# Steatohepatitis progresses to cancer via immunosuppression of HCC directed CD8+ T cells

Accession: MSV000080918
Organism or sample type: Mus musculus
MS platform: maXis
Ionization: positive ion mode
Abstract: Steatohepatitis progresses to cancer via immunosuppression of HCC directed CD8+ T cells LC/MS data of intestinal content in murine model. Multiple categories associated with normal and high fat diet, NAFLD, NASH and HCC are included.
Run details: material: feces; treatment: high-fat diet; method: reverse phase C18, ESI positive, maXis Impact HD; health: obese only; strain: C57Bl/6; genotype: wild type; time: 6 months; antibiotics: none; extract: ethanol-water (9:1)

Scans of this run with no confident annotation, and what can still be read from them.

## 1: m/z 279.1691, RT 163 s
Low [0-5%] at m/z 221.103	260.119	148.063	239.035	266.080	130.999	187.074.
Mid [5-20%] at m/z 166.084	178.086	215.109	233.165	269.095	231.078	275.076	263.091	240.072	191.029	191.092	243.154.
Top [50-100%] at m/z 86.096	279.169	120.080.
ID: [M+H]+ of C15H22N2O3; a weak lead is H-Ile-Phe, CCC(C)C(N)C(=O)NC(Cc1ccccc1)C(=O)O or something close to it. A better scan would help confirm this.
Chance of each structure for C15H22N2O3 [M+H]+: H-Ile-Phe, CCC(C)C(N)C(=O)NC(Cc1ccccc1)C(=O)O (26%) | H-Leu-Phe-OH, CC(C)CC(N)C(=O)NC(Cc1ccccc1)C(=O)O (16%) | something else (58%)
Peak assignments: 279.169 C15H23N2O3+ precursor | 233.165 C14H21N2O+ loss of CH2O2 | 187.074 C12H11O2+ loss of C3H12N2O | 178.086 C10H12NO2+ loss of C5H11NO | 120.080 C8H10N+ loss of C7H13NO3 | 86.096 C5H12N+ loss of C10H11NO3

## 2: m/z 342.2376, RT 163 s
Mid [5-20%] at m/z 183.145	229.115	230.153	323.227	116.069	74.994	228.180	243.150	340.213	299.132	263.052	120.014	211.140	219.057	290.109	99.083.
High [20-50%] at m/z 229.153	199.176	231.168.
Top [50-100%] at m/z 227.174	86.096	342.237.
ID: C17H32N3O4+; most likely C17H31N3O4 as [M+H]+. No structure assigned.
Chance of each structure for C17H31N3O4 [M+H]+: Leu-Ile-Pro, CCC(C)C(NC(=O)C(N)CC(C)C)C(=O)N1CCCC1C(=O)O (10%) | Leu-Leu-Pro, CC(C)CC(N)C(=O)NC(CC(C)C)C(=O)N1CCCC1C(=O)O (9%) | CNC(C(=O)N(C)C(C(=O)N1CCCC1C(=O)O)C(C)C)C(C)C (7%) | Ile-Leu-Pro, CCC(C)C(N)C(=O)NC(CC(C)C)C(=O)N1CCCC1C(=O)O (7%) | Ile-Ile-Pro, CCC(C)C(N)C(=O)NC(C(=O)N1CCCC1C(=O)O)C(C)CC (7%) | something else (60%)
Peak assignments: 342.237 C17H32N3O4+ precursor | 243.150 C15H19N2O+ loss of C2H13NO3 | 231.168 C11H23N2O3+ loss of C6H9NO | 230.153 C15H20NO+ loss of C2H12N2O3 | 229.153 C11H21N2O3+ loss of C6H11NO | 227.174 C12H23N2O2+ loss of C5H9NO2 | 116.069 C5H10NO2+ | 86.096 C5H12N+

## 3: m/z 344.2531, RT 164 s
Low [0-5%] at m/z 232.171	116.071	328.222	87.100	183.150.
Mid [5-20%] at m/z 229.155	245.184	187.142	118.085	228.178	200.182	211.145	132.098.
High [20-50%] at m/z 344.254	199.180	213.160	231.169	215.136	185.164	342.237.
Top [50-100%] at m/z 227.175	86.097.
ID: [M+H]+ of C17H33N3O4; a weak lead is Leu-Ile-Val, CCC(C)C(NC(=O)C(N)CC(C)C)C(=O)NC(C(=O)O)C(C)C or something close to it.
Peak assignments: 344.254 C17H34N3O4+ precursor | 328.222 C16H30N3O4+ loss of CH4 | 245.184 C12H25N2O3+ loss of C5H9NO | 231.169 C11H23N2O3+ loss of C6H11NO | 229.155 C11H21N2O3+ loss of C6H13NO | 227.175 C12H23N2O2+ loss of C5H11NO2 | 213.160 C11H21N2O2+ loss of C6H13NO2 | 211.145 C11H19N2O2+ loss of C6H15NO2 | 199.180 C11H23N2O+ loss of C6H11NO3 | 187.142 C9H19N2O2+ loss of C8H15NO2 | 185.164 C10H21N2O+ loss of C7H13NO3 | 183.150 C10H19N2O+ loss of C7H15NO3 | 118.085 C5H12NO2+ | 116.071 C5H10NO2+ | 86.097 C5H12N+

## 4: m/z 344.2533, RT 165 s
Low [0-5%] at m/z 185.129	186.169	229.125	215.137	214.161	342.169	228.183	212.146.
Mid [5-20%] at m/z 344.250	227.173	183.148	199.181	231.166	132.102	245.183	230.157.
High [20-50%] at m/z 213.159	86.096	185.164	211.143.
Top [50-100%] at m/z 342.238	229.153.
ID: C17H34N3O4+; most likely C17H33N3O4 as [M+H]+. No structure assigned.
Peak assignments: 344.250 C17H34N3O4+ precursor | 245.183 C12H25N2O3+ loss of C5H9NO | 229.153 C11H21N2O3+ loss of C6H13NO | 227.173 C12H23N2O2+ loss of C5H11NO2 | 213.159 C11H21N2O2+ loss of C6H13NO2 | 211.143 C11H19N2O2+ loss of C6H15NO2 | 199.181 C11H23N2O+ loss of C6H11NO3 | 185.164 C10H21N2O+ loss of C7H13NO3 | 185.129 C9H17N2O2+ loss of C8H17NO2 | 183.148 C10H19N2O+ loss of C7H15NO3 | 132.102 C6H14NO2+ | 86.096 C5H12N+

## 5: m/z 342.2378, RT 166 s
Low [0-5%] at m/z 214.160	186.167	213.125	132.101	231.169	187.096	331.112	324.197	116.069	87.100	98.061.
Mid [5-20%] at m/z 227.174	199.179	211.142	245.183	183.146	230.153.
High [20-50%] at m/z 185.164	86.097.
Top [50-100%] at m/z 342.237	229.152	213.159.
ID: [M+H]+ of C17H31N3O4; a weak lead is diprotin A, CCC(C)C(N)C(=O)N1CCCC1C(=O)NC(C(=O)O)C(C)CC or something close to it.
Chance of each structure for C17H31N3O4 [M+H]+: diprotin A, CCC(C)C(N)C(=O)N1CCCC1C(=O)NC(C(=O)O)C(C)CC (15%) | something else (85%)
Peak assignments: 342.237 C17H32N3O4+ precursor | 245.183 C12H25N2O3+ loss of C5H7NO | 231.169 C11H23N2O3+ loss of C6H9NO | 229.152 C11H21N2O3+ loss of C6H11NO | 227.174 C12H23N2O2+ loss of C5H9NO2 | 213.159 C11H21N2O2+ loss of C6H11NO2 | 213.125 C15H17O+ loss of C2H15N3O3 | 211.142 C11H19N2O2+ loss of C6H13NO2 | 199.179 C11H23N2O+ loss of C6H9NO3 | 185.164 C10H21N2O+ loss of C7H11NO3 | 132.101 C6H14NO2+ | 86.097 C5H12N+

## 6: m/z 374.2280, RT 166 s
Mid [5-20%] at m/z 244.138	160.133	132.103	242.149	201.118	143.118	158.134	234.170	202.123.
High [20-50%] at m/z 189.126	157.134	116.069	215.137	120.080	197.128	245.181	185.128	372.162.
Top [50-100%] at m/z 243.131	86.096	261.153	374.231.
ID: By mass alone: 157.134 C8H17N2O+, 120.080 C8H10N+, 116.069 C5H10NO2+, 86.096 C5H12N+.

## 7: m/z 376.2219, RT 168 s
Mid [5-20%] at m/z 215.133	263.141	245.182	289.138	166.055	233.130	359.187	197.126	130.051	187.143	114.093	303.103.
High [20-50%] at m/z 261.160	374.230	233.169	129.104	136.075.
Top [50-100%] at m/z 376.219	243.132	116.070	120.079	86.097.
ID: C20H30N3O4+; most likely C20H29N3O4 as [M+H]+. No structure assigned.
Chance of each structure for C20H29N3O4 [M+H]+: Leu-Phe-Pro, CC(C)CC(N)C(=O)NC(Cc1ccccc1)C(=O)N1CCCC1C(=O)O (20%) | Ile-Phe-Pro, CCC(C)C(N)C(=O)NC(Cc1ccccc1)C(=O)N1CCCC1C(=O)O (18%) | Phe-Leu-Pro, CC(C)CC(NC(=O)C(N)Cc1ccccc1)C(=O)N1CCCC1C(=O)O (5%) | Phe-Ile-Pro, CCC(C)C(NC(=O)C(N)Cc1ccccc1)C(=O)N1CCCC1C(=O)O (4%) | something else (53%)
Peak assignments: 376.219 C20H30N3O4+ precursor | 263.141 C19H19O+ loss of CH11N3O3 | 261.160 C15H21N2O2+ loss of C5H9NO2 | 243.132 C11H19N2O4+ loss of C9H11N | 233.130 C18H17+ loss of C2H13N3O4 | 197.126 C10H17N2O2+ loss of C10H13NO2 | 187.143 C9H19N2O2+ loss of C11H11NO2 | 136.075 C8H10NO+ | 120.079 C8H10N+ | 116.070 C5H10NO2+ | 86.097 C5H12N+

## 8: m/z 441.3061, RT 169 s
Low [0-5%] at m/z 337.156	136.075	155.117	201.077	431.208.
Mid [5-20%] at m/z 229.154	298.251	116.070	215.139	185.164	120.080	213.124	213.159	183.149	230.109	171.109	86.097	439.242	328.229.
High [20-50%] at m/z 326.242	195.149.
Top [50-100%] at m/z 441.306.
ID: C22H41N4O5+; most likely C22H40N4O5 as [M+H]+. No structure assigned.
Peak assignments: 441.306 C22H41N4O5+ precursor | 326.242 C17H32N3O3+ loss of C5H9NO2 | 298.251 C21H32N+ loss of CH9N3O5 | 229.154 C11H21N2O3+ | 215.139 C10H19N2O3+ | 213.159 C11H21N2O2+ | 213.124 C10H17N2O3+ | 201.077 C10H9N4O+ | 195.149 C11H19N2O+ | 185.164 C10H21N2O+ | 183.149 C10H19N2O+ | 155.117 C8H15N2O+ | 136.075 C8H10NO+ | 120.080 C8H10N+ | 116.070 C5H10NO2+ | 86.097 C5H12N+

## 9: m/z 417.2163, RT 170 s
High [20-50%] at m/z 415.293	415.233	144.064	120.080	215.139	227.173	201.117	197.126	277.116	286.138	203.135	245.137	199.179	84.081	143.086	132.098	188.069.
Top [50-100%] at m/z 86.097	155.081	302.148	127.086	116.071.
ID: By mass alone: 143.086 C11H11+, 120.080 C8H10N+, 116.071 C5H10NO2+, 86.097 C5H12N+, 84.081 C5H10N+.

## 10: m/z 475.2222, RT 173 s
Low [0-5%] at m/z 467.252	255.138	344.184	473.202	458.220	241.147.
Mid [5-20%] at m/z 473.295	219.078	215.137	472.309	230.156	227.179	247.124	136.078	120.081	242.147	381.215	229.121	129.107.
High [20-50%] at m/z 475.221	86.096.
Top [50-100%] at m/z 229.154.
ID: C20H35N4O7S+; most likely C20H34N4O7S as [M+H]+. No structure assigned.
Chance of each structure for C20H34N4O7S [M+H]+: CCC(C)C(NC(=O)C1CCCN1C(=O)C(CCSC)NC(=O)C(N)CC(=O)O)C(=O)O (in silico) (9%) | CSCCC(NC(=O)C(N)CC(=O)O)C(=O)N1CCCC1C(=O)NC(CC(C)C)C(=O)O (in silico) (4%) | something else (87%)
Peak assignments: 475.221 C20H35N4O7S+ precursor | 344.184 C12H30N3O6S+ loss of C8H5NO | 229.154 C11H21N2O3+ | 229.121 C15H17O2+ | 227.179 C17H23+ | 215.137 C10H19N2O3+ | 136.078 C5H14NOS+ | 120.081 C8H10N+ | 86.096 C5H12N+

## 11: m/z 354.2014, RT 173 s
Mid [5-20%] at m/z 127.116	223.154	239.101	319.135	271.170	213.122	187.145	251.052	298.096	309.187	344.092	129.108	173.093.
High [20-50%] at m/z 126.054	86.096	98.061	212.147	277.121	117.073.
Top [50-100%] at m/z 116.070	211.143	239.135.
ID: Tentative composition C17H28N3O5+.
Peak assignments: 239.101 C11H15N2O4+ loss of C6H13NO | 223.154 C10H23O5+ loss of C7H5N3 | 213.122 C10H17N2O3+ loss of C7H11NO2 | 211.143 C11H19N2O2+ loss of C6H9NO3 | 187.145 C9H19N2O2+ loss of C8H9NO3 | 126.054 C6H8NO2+ | 116.070 C5H10NO2+ | 98.061 C5H8NO+ | 86.096 C5H12N+

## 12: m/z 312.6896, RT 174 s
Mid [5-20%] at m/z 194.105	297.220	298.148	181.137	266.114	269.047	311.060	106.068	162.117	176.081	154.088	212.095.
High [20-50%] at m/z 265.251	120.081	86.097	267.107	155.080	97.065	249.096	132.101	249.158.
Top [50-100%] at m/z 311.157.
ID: By mass alone: 97.065 C6H9O+, 86.097 C5H12N+.

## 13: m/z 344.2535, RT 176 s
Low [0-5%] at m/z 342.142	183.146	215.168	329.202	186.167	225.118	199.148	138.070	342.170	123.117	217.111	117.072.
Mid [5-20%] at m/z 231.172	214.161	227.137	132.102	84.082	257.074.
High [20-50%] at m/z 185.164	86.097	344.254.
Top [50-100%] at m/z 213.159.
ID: [M+H]+ of C17H33N3O4; a weak lead is Ile-Val-Leu, CCC(C)C(N)C(=O)NC(C(=O)NC(CC(C)C)C(=O)O)C(C)C or something close to it.
Peak assignments: 344.254 C17H34N3O4+ precursor | 227.137 C11H19N2O3+ loss of C6H15NO | 213.159 C11H21N2O2+ loss of C6H13NO2 | 185.164 C10H21N2O+ loss of C7H13NO3 | 132.102 C6H14NO2+ | 86.097 C5H12N+

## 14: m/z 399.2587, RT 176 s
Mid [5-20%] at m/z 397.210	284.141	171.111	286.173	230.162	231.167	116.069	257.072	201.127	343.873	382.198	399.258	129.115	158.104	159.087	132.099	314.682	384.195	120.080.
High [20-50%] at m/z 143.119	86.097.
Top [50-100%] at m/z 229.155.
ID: Tentative composition C19H35N4O5+.
Peak assignments: 399.258 C19H35N4O5+ precursor | 286.173 C13H24N3O4+ loss of C6H11NO | 229.155 C11H21N2O3+ loss of C8H14N2O2 | 201.127 C14H17O+ loss of C5H18N4O4 | 171.111 C8H15N2O2+ | 159.087 C5H11N4O2+ | 120.080 C8H10N+ | 86.097 C5H12N+

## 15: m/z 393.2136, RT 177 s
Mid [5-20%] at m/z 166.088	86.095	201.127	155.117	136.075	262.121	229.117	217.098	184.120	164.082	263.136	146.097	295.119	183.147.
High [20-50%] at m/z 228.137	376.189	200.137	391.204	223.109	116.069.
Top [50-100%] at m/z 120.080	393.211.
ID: Tentative composition C19H29N4O5+. A better scan would help confirm this.
Peak assignments: 393.211 C19H29N4O5+ precursor | 295.119 C16H15N4O2+ loss of C3H14O3 | 263.136 C9H19N4O5+ loss of C10H10 | 262.121 C18H16NO+ loss of CH13N3O4 | 229.117 C10H17N2O4+ loss of C9H12N2O | 228.137 C15H18NO+ loss of C4H11N3O4 | 223.109 C16H15O+ loss of C3H14N4O4 | 217.098 C12H13N2O2+ loss of C7H16N2O3 | 201.127 C14H17O+ loss of C5H12N4O4 | 200.137 C9H18N3O2+ loss of C10H11NO3 | 155.117 C8H15N2O+ | 146.097 C10H12N+ | 136.075 C8H10NO+ | 120.080 C8H10N+ | 86.095 C5H12N+
